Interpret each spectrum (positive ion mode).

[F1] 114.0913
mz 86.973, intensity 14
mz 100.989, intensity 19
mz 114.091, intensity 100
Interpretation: Ion formula C6H12NO+; adduct and structure open. A better scan would help confirm this. Observed at 2.2 min.

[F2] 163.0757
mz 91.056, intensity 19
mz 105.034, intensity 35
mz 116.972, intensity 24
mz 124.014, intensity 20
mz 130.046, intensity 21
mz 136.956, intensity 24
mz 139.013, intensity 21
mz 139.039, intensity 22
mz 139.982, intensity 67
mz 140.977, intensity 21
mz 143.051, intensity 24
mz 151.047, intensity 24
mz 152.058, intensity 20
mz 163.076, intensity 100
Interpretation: Best ion formula, uncertain: C10H11O2+. Some main peaks are unassigned, so the spectrum may be mixed. Observed at 2.2 min.

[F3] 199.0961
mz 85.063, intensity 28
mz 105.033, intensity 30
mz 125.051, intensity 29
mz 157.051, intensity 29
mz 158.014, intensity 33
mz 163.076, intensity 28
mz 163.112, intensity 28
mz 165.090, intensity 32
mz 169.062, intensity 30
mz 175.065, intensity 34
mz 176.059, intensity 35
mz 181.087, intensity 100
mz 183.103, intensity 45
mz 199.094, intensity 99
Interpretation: Neutral losses: 2 H2O to 163.076. No confident formula. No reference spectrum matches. Observed at 2.3 min.

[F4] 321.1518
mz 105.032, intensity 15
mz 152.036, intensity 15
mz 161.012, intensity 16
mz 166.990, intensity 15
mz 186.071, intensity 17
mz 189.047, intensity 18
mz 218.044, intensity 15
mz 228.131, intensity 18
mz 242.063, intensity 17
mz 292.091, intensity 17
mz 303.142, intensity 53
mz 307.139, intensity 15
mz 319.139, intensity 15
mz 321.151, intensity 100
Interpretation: Neutral losses: H2O to 303.142. No confident formula. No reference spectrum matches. Observed at 2.3 min.

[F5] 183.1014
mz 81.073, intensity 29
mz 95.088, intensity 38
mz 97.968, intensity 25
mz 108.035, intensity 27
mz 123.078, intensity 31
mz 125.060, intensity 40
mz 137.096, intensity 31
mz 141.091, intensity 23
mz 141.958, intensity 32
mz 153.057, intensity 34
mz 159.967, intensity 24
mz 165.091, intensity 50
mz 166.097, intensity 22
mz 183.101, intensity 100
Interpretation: Neutral losses: H2O to 165.091, C2H2O to 141.091, CH2O2 to 137.096. Main product ions: 165.091 C10H13O2+, 141.091 C8H13O2+, 137.096 C9H13O+, 125.060 C7H9O2+. Ion formula C10H15O3+; adduct and structure open. Some main peaks are unassigned, so the spectrum may be mixed. Observed at 2.3 min.

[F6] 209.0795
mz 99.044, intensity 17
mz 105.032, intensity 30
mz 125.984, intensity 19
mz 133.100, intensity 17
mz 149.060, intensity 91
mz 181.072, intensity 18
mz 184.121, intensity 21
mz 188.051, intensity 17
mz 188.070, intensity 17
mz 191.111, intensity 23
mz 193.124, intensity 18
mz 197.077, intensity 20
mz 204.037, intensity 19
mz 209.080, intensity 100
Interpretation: Neutral losses: C2H4O2 to 149.060. Best ion formula, uncertain: C9H14NaO4+. A better scan would help confirm this. Observed at 2.3 min.

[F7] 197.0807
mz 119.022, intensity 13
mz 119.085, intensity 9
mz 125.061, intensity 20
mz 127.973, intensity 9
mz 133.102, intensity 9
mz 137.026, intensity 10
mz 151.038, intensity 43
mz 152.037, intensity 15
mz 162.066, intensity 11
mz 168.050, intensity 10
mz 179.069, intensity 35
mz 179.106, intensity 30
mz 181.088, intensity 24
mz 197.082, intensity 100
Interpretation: Neutral losses: H2O to 179.069, C2H6O to 151.038. Fragments: 179.069 C10H11O3+, 151.038 C8H7O3+, 125.061 C7H9O2+, 119.085 C9H11+. C10H13O4+; most likely C10H12O4 as [M+H]+. No structure assigned. Observed at 2.4 min.

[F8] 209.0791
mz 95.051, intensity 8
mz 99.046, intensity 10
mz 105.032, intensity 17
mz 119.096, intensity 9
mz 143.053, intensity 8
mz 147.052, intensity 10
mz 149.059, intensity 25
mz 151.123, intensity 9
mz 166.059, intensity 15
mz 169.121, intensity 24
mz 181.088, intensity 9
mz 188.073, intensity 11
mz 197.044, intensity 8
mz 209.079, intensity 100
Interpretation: Neutral losses: C2H4O2 to 149.059. Best ion formula, uncertain: C9H14NaO4+. A better scan would help confirm this. Observed at 2.4 min.

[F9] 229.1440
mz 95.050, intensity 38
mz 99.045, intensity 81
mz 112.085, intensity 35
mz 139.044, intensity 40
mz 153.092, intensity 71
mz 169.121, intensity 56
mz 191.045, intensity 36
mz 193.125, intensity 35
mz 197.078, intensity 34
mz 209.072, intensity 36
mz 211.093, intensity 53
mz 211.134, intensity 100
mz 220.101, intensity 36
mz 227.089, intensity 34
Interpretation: Neutral losses: H2O to 211.134. Assigned ions: 211.134 C12H19O3+, 169.121 C10H17O2+, 153.092 C9H13O2+, 99.045 C5H7O2+. Best ion formula, uncertain: C12H21O4+. Observed at 2.4 min.

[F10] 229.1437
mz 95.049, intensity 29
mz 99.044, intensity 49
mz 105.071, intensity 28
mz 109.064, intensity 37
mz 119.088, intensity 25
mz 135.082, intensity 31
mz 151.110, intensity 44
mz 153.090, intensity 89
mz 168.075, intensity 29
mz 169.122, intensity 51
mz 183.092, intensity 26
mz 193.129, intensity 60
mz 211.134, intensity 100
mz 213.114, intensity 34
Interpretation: Neutral losses: H2O to 211.134, C2H4O2 to 169.122. Peaks explained: 211.134 C12H19O3+, 169.122 C10H17O2+, 153.090 C9H13O2+, 135.082 C9H11O+, 109.064 C7H9O+, 99.044 C5H7O2+. Best ion formula, uncertain: C12H21O4+. Some main peaks are unassigned, so the spectrum may be mixed. Observed at 2.4 min.

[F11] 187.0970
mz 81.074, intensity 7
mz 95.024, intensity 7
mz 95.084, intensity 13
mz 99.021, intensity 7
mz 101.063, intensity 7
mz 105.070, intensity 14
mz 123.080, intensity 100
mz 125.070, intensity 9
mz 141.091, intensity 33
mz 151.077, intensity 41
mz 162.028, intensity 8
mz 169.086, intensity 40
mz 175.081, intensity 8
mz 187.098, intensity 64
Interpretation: Neutral losses: H2O to 169.086, 2 H2O to 151.077, CH2O2 to 141.091, CH2O2 + H2O to 123.080. Peaks explained: 151.077 C9H11O2+, 123.080 C8H11O+. C9H15O4+; most likely C9H14O4 as [M+H]+. No structure assigned. (p = 0.88). Observed at 2.5 min.

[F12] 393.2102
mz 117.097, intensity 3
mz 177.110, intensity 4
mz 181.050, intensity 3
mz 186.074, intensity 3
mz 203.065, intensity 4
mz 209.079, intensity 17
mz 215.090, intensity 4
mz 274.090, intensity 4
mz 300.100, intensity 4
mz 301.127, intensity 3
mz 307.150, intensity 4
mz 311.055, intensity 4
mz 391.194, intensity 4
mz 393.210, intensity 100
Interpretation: Best ion formula, uncertain: C16H34NaO9+. Another ion of the same compound would help confirm this. Observed at 2.5 min.

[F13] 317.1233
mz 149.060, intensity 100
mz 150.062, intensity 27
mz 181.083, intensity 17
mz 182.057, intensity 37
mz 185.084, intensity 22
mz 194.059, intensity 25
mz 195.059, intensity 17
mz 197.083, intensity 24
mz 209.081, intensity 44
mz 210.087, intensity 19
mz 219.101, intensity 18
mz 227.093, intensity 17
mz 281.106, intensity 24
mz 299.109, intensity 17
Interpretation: Best ion formula, uncertain: C14H21O8+. The call may need more than this one scan. Observed at 2.5 min.

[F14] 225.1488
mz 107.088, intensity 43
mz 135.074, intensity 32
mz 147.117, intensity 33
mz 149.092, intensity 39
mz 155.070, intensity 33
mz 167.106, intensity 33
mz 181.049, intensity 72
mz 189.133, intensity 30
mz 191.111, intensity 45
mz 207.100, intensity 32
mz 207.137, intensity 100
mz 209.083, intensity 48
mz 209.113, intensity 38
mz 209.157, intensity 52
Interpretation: Neutral losses: H2O to 207.137. Peaks explained: 207.137 C13H19O2+, 155.070 C8H11O3+. Ion formula C13H21O3+; adduct and structure open. Some main peaks are unassigned, so the spectrum may be mixed. Observed at 2.6 min.

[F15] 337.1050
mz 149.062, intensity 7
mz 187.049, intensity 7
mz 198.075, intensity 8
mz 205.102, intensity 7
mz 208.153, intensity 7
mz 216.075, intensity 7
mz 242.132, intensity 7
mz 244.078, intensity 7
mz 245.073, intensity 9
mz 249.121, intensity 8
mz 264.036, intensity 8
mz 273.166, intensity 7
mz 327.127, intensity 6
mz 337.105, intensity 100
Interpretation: Best ion formula, uncertain: C18H18NaO5+. Another ion of the same compound would help confirm this. Observed at 2.6 min.

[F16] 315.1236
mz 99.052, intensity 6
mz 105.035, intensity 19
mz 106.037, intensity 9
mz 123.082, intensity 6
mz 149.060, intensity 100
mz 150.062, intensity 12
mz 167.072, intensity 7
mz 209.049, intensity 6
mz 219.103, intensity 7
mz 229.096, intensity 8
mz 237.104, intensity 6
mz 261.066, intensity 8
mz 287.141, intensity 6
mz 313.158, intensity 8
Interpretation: Main product ions: 219.103 C13H15O3+, 149.060 C9H9O2+, 123.082 C8H11O+, 105.035 C7H5O+. C18H19O5+; most likely C18H18O5 as [M+H]+. No structure assigned. (p = 0.77). Observed at 2.6 min.
Chance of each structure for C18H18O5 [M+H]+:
  Diethylene glycol dibenzoate, O=C(OCCOCCOC(=O)c1ccccc1)c1ccccc1 (0.41)
  COc1ccc2c(c1)OC1c3cc(OC)c(OC)cc3OCC21 (0.04)
  not listed (0.55)

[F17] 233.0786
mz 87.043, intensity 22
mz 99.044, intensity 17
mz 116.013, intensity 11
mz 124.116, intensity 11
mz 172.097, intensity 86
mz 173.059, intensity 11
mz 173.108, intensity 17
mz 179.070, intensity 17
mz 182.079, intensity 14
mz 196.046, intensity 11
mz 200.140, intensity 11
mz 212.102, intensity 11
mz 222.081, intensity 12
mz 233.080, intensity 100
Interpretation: Neutral losses: C2H4O2 to 173.059. Best ion formula, uncertain: C11H14NaO4+. Another ion of the same compound would help confirm this. Observed at 2.6 min.

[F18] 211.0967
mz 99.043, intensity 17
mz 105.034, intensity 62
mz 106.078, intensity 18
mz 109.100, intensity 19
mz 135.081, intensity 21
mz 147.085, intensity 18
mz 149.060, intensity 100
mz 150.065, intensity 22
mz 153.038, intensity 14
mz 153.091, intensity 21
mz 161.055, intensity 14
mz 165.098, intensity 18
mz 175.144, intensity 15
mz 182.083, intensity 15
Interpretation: Ranked ion formulas (unconfirmed): C11H15O4+ (39% of fragment height). The first would be C11H14O4 as [M+H]+. Assuming C11H15O4+: main product ions: 149.060 C9H9O2+, 135.081 C9H11O+, 105.034 C7H5O+. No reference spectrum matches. Observed at 2.6 min.

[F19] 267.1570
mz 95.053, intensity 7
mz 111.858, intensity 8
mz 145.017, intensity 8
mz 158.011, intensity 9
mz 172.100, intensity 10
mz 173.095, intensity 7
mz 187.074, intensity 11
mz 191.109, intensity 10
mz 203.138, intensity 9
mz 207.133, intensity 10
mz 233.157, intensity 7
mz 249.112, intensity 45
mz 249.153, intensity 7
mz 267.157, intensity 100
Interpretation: No confident formula. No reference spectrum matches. Observed at 2.7 min.

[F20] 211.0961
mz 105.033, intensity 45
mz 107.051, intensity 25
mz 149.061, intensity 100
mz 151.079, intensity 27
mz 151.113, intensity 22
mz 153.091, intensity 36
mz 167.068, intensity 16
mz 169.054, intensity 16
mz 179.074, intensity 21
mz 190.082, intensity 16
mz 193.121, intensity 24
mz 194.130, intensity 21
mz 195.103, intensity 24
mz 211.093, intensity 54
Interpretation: Ranked ion formulas (unconfirmed): C11H15O4+ (42% of fragment height). The first would be C11H14O4 as [M+H]+. Assuming C11H15O4+: fragment formulas: 149.061 C9H9O2+, 105.033 C7H5O+. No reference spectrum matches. Observed at 2.7 min.

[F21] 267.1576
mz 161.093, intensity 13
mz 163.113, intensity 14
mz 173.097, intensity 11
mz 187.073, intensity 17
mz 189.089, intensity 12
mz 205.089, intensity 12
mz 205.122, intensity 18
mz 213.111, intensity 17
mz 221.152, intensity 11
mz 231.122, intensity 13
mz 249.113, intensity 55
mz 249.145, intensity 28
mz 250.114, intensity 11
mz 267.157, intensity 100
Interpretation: Neutral losses: CH2O2 to 221.152. No confident formula. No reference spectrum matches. Observed at 2.7 min.

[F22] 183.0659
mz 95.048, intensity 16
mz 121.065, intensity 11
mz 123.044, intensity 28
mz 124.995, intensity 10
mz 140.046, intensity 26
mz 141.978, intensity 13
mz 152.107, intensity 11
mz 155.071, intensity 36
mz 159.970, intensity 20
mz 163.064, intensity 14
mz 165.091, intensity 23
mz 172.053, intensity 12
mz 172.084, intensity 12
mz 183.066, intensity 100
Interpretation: Neutral losses: CO to 155.071, C2H4O2 to 123.044. Fragments: 155.071 C8H11O3+, 123.044 C7H7O2+, 95.048 C6H7O+. Ion formula C9H11O4+; adduct and structure open. Observed at 2.7 min.

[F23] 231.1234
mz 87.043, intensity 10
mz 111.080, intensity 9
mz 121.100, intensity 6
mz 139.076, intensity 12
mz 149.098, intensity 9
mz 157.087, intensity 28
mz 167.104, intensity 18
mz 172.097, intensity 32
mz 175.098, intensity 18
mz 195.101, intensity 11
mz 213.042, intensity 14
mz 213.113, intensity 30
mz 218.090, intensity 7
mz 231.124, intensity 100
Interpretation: Neutral losses: H2O to 213.113, 2 H2O to 195.101. Main product ions: 213.113 C11H17O4+, 157.087 C8H13O3+. Best ion formula, uncertain: C11H19O5+. Observed at 2.7 min.

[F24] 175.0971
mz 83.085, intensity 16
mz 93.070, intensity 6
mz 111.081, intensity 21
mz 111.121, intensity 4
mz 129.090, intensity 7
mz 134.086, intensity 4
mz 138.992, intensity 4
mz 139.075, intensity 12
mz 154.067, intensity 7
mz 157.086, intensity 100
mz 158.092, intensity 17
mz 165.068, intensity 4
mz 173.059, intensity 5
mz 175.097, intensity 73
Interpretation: Neutral losses: H2O to 157.086, 2 H2O to 139.075, CH2O2 + H2O to 111.081. [M+H]+ of C8H14O4, probably Suberic acid, O=C(O)CCCCCCC(=O)O. Likely class: Fatty Acyls. A better scan would help confirm this. (p = 0.73). Observed at 2.7 min.
Chance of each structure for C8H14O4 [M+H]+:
  Suberic acid, O=C(O)CCCCCCC(=O)O (0.73)
  not listed (0.27)

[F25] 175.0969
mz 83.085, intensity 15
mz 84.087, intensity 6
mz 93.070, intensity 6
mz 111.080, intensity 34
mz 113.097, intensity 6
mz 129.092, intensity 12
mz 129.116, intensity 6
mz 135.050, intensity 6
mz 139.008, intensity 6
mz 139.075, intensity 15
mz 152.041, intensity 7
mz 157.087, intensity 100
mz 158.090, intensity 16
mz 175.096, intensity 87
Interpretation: Neutral losses: H2O to 157.087, 2 H2O to 139.075, CH2O2 to 129.092, CH2O2 + H2O to 111.080. Fragment formulas: 157.087 C8H13O3+, 139.075 C8H11O2+, 129.092 C7H13O2+, 111.080 C7H11O+, 93.070 C7H9+, 83.085 C6H11+. [M+H]+ of C8H14O4; a weak lead is Suberic acid, O=C(O)CCCCCCC(=O)O or something close to it. (p = 0.53). Observed at 2.8 min.
Chance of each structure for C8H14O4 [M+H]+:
  Suberic acid, O=C(O)CCCCCCC(=O)O (0.28)
  not listed (0.72)

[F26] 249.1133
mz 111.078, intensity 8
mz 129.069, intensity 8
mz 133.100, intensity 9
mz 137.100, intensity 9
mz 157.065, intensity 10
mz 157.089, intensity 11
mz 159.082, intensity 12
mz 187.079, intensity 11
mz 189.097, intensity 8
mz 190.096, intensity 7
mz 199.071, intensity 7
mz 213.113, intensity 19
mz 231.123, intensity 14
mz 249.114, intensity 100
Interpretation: Ion formula C14H17O4+; adduct and structure open. A better scan would help confirm this. Observed at 2.8 min.

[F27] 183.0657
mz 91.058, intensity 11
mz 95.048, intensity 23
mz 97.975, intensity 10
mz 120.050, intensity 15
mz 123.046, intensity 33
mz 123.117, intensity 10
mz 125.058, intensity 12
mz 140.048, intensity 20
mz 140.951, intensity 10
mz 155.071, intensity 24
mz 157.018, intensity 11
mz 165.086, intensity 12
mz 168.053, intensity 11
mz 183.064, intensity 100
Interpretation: Neutral losses: CO to 155.071. Fragment formulas: 155.071 C8H11O3+, 123.046 C7H7O2+. Ion formula C9H11O4+; adduct and structure open. Observed at 2.8 min.

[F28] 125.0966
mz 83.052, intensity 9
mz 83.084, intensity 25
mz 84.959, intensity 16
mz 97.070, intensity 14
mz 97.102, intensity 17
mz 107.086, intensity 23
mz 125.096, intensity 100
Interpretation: Neutral losses: H2O to 107.086, CO to 97.102. Best ion formula, uncertain: C8H13O+. A better scan would help confirm this. (p = 0.85). Observed at 2.8 min.

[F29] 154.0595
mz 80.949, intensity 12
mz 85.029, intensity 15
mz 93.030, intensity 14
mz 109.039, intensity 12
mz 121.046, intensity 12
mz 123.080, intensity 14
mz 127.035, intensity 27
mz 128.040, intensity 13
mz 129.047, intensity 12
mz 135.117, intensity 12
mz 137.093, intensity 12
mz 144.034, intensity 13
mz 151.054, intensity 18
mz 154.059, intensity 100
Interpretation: Fragments with one fitting formula: 85.029 C4H5O2+. No confident formula. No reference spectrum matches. Observed at 2.9 min.

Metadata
Species: Homo sapiens
Acquired on: maXis (Bruker Daltonics maXis series)
Preparation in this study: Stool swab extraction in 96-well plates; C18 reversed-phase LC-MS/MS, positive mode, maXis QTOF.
Material: human stool
Data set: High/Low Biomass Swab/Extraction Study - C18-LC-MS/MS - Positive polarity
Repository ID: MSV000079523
